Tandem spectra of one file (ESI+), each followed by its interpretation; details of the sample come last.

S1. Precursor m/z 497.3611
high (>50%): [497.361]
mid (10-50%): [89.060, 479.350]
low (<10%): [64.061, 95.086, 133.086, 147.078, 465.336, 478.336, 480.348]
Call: By mass alone: 95.086 C7H11+, 89.060 C4H9O2+. Eluted at 7.8 min.

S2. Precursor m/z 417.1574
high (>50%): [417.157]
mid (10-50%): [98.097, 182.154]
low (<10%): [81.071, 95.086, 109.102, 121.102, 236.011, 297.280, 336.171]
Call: By mass alone: 109.102 C8H13+, 98.097 C6H12N+, 95.086 C7H11+. Eluted at 7.8 min.

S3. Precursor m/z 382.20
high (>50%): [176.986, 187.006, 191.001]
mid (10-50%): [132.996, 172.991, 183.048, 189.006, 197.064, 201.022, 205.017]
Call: Unassigned. Eluted at 7.8 min.

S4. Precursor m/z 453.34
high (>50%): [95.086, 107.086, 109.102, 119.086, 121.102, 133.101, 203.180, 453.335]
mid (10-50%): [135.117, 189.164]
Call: By mass alone: 135.117 C10H15+, 119.086 C9H11+, 109.102 C8H13+, 107.086 C8H11+, 95.086 C7H11+. Eluted at 7.8 min.

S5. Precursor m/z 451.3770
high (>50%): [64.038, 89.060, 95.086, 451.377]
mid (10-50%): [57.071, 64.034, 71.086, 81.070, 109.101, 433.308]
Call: By mass alone: 109.101 C8H13+, 89.060 C4H9O2+, 81.070 C6H9+. Eluted at 7.8 min.

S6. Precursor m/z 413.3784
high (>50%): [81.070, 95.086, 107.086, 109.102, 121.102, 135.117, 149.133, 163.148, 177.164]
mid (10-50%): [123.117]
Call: By mass alone: 163.148 C12H19+, 149.133 C11H17+, 135.117 C10H15+, 123.117 C9H15+, 109.102 C8H13+, 107.086 C8H11+, 95.086 C7H11+, 81.070 C6H9+. Eluted at 7.8 min.

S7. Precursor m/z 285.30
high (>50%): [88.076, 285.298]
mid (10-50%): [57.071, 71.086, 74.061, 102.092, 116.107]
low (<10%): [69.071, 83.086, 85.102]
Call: By mass alone: 85.102 C6H13+, 83.086 C6H11+. Eluted at 7.8 min.

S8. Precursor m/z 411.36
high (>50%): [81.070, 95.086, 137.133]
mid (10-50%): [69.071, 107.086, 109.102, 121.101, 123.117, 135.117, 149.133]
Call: By mass alone: 149.133 C11H17+, 137.133 C10H17+, 135.117 C10H15+, 123.117 C9H15+, 109.102 C8H13+, 107.086 C8H11+, 95.086 C7H11+, 81.070 C6H9+. Eluted at 7.8 min.

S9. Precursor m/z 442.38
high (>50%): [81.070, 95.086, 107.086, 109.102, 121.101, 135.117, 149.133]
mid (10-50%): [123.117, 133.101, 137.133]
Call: By mass alone: 149.133 C11H17+, 137.133 C10H17+, 135.117 C10H15+, 123.117 C9H15+, 109.102 C8H13+, 107.086 C8H11+, 95.086 C7H11+, 81.070 C6H9+. Eluted at 7.8 min.

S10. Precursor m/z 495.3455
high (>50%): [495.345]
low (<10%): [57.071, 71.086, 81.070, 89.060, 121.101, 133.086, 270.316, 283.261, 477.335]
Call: By mass alone: 89.060 C4H9O2+, 81.070 C6H9+. Eluted at 7.8 min.

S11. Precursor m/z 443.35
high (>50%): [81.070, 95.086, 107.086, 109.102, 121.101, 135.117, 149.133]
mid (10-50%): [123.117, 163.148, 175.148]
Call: By mass alone: 163.148 C12H19+, 149.133 C11H17+, 135.117 C10H15+, 123.117 C9H15+, 109.102 C8H13+, 107.086 C8H11+, 95.086 C7H11+, 81.070 C6H9+. Eluted at 7.8 min.

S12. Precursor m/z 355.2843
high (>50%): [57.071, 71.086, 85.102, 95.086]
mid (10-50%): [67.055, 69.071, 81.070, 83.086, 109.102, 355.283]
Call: By mass alone: 109.102 C8H13+, 95.086 C7H11+, 85.102 C6H13+, 83.086 C6H11+, 81.070 C6H9+. Eluted at 7.8 min.

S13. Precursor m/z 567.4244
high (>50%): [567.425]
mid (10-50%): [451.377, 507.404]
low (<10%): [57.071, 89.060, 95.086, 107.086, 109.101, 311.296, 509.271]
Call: By mass alone: 109.101 C8H13+, 107.086 C8H11+, 95.086 C7H11+, 89.060 C4H9O2+. Eluted at 7.9 min.

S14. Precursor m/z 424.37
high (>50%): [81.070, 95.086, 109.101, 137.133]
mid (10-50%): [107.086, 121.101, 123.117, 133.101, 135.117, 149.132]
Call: By mass alone: 149.132 C11H17+, 137.133 C10H17+, 135.117 C10H15+, 123.117 C9H15+, 109.101 C8H13+, 107.086 C8H11+, 95.086 C7H11+, 81.070 C6H9+. Eluted at 7.9 min.

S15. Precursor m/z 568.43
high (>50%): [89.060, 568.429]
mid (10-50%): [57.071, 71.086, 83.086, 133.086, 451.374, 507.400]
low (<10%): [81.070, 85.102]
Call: By mass alone: 89.060 C4H9O2+, 85.102 C6H13+, 83.086 C6H11+, 81.070 C6H9+, 71.086 C5H11+. Eluted at 7.9 min.

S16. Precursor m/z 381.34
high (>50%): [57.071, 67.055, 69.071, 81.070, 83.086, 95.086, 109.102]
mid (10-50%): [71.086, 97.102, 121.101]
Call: By mass alone: 109.102 C8H13+, 97.102 C7H13+, 95.086 C7H11+, 83.086 C6H11+, 81.070 C6H9+. Eluted at 7.9 min.

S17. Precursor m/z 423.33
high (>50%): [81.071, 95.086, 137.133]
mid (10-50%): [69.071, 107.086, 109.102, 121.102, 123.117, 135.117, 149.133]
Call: By mass alone: 149.133 C11H17+, 137.133 C10H17+, 135.117 C10H15+, 123.117 C9H15+, 109.102 C8H13+, 107.086 C8H11+, 95.086 C7H11+, 81.071 C6H9+. Eluted at 7.9 min.

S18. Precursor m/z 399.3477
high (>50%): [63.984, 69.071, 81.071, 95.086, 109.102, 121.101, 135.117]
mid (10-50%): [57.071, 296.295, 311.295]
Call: By mass alone: 135.117 C10H15+, 109.102 C8H13+, 95.086 C7H11+, 81.071 C6H9+. Eluted at 7.9 min.

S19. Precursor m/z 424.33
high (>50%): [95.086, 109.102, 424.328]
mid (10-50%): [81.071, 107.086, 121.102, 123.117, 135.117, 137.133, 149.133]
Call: By mass alone: 149.133 C11H17+, 137.133 C10H17+, 135.117 C10H15+, 123.117 C9H15+, 109.102 C8H13+, 107.086 C8H11+. Eluted at 7.9 min.

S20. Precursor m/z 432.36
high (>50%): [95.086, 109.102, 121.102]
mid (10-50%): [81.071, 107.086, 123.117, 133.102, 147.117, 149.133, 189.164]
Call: By mass alone: 149.133 C11H17+, 147.117 C11H15+, 123.117 C9H15+, 109.102 C8H13+, 107.086 C8H11+. Eluted at 7.9 min.

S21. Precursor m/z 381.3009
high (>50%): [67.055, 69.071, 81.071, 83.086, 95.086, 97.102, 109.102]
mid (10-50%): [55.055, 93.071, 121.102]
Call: Unknown. Eluted at 7.9 min.

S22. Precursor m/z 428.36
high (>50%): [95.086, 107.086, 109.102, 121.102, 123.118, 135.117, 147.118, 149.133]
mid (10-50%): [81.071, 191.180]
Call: Best ion formula, uncertain: C29H47O2+. The selected precursor is its M+1 isotope peak. Eluted at 7.9 min.

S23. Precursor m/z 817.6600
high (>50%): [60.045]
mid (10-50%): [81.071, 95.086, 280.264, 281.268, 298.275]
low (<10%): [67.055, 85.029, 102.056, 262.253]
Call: A weak lead: HexCer 40:1;O4, C46H89NO10, [M+H]+. The selected precursor is its M+1 isotope peak. Eluted at 7.9 min.

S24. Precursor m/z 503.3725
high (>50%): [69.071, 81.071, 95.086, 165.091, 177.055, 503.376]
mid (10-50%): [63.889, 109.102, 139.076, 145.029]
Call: By mass alone: 165.091 C10H13O2+, 139.076 C8H11O2+, 109.102 C8H13+, 95.086 C7H11+. Eluted at 7.9 min.

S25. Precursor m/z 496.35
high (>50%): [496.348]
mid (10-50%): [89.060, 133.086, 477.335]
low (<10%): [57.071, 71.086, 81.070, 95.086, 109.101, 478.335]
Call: By mass alone: 109.101 C8H13+, 95.086 C7H11+, 89.060 C4H9O2+, 81.070 C6H9+, 71.086 C5H11+. Eluted at 7.9 min.

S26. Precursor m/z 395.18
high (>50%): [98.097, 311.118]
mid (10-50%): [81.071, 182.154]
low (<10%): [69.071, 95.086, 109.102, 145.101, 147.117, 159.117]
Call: By mass alone: 159.117 C12H15+, 147.117 C11H15+, 145.101 C11H13+, 109.102 C8H13+, 98.097 C6H12N+, 95.086 C7H11+. Eluted at 8.0 min.

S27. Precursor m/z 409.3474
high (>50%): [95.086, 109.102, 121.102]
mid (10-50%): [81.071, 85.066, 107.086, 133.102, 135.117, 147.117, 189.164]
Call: By mass alone: 147.117 C11H15+, 135.117 C10H15+, 109.102 C8H13+, 107.086 C8H11+. Eluted at 8.0 min.

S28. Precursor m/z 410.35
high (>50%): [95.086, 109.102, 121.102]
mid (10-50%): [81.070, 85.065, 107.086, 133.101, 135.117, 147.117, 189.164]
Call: The ion is C29H45O+. The selected precursor is its M+1 isotope peak. Eluted at 8.0 min.

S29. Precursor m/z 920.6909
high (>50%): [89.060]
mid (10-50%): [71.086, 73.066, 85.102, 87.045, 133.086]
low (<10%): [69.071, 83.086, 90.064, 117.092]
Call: By mass alone: 117.092 C6H13O2+. Eluted at 8.1 min.

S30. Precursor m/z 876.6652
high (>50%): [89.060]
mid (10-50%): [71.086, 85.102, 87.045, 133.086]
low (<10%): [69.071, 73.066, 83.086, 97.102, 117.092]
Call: By mass alone: 117.092 C6H13O2+. Eluted at 8.1 min.

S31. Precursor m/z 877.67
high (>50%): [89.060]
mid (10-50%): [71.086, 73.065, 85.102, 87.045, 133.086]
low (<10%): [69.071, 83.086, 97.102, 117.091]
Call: By mass alone: 117.091 C6H13O2+, 97.102 C7H13+, 89.060 C4H9O2+, 87.045 C4H7O2+, 85.102 C6H13+, 73.065 C4H9O+. Eluted at 8.1 min.

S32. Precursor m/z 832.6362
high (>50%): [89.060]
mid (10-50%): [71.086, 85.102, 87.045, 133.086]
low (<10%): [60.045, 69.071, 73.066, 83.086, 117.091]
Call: By mass alone: 117.091 C6H13O2+, 89.060 C4H9O2+. Eluted at 8.1 min.

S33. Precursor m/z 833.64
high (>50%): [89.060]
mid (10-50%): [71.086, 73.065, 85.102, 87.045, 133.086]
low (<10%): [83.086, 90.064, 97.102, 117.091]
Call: [M+NH4]+ of C42H86O14; a weak lead is CCCCCCCCCCCCCCCCOCCOCCOCCOCCOCCOCCOCCOCCOCCOCCOCCOCCOCCO or something close to it. Likely class: Organooxygen compounds. The selected precursor is its M+1 isotope peak. Eluted at 8.1 min.

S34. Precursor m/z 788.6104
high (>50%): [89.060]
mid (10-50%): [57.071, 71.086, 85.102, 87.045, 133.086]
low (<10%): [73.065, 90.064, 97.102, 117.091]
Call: By mass alone: 89.060 C4H9O2+, 87.045 C4H7O2+, 85.102 C6H13+. Eluted at 8.1 min.

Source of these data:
Source: Euphorbiaceae
Instrument: Q-Exactive Plus
Preparation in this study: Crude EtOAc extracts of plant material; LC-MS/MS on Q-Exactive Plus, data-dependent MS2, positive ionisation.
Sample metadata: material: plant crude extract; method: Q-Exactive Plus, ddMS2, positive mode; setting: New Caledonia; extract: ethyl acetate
Data set: New Caledonian Euphorbiaceae part2
Accession: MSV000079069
